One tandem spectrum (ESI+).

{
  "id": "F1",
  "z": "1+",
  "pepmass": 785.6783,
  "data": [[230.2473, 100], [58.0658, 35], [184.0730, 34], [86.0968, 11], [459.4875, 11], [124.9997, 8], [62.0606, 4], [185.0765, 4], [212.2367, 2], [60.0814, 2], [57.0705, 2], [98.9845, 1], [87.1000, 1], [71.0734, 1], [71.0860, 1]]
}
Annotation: Fragments with one fitting formula: 86.0968 C5H12N+, 58.0658 C3H8N+. Elutes at 3.4 min.

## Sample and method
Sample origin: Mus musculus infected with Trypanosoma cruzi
Mass spectrometer: q-exactive plus
Material: left ventricle, outer wall
Health: chronic Chagas disease
Treatment: Trypanosoma cruzi infection
Title: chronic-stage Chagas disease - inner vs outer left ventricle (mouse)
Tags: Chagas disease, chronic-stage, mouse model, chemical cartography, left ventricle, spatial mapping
